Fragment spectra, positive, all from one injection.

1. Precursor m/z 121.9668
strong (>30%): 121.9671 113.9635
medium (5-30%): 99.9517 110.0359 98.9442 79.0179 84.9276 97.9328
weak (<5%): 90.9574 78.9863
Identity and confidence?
Reads as inorganic or metal-containing ion. Retention 394 s.

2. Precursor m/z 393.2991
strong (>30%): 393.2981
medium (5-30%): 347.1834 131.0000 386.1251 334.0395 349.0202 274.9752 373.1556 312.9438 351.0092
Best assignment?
Best ion formula, uncertain: C22H42NaO4+. Another ion of the same compound would help confirm this. Retention 395 s.

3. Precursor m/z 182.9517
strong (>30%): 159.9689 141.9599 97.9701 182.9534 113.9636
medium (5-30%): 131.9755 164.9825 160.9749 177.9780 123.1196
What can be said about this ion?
Reads as inorganic or metal-containing ion. Retention 395 s.

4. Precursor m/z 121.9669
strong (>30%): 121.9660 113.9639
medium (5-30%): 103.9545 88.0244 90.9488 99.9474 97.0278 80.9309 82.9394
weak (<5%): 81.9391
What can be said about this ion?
Reads as inorganic or metal-containing ion. Retention 395 s.

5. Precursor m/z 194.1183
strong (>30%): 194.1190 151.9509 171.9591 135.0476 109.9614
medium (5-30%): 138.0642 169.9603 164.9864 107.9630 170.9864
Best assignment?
Best ion formula, uncertain: C11H16NO2+. This scan alone may not settle the call. Some main peaks are unassigned, so the spectrum may be mixed. Retention 397 s.

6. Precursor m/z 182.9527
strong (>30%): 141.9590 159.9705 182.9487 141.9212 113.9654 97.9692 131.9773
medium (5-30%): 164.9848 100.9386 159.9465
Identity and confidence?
Reads as inorganic or metal-containing ion. Retention 397 s.

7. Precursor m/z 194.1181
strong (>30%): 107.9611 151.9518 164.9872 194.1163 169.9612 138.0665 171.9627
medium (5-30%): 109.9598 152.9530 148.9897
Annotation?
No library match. No confident formula. Retention 398 s.

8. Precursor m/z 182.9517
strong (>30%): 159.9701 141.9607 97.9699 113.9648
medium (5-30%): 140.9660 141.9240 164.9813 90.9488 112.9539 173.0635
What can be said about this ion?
Reads as inorganic or metal-containing ion. Retention 398 s.

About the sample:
Organism: Mus musculus
MS platform: maXis 4G
Preparation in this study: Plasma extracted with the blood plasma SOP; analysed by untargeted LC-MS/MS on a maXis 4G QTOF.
Group: germ-free mouse
Dataset: Nobel twin study blood plasma
MassIVE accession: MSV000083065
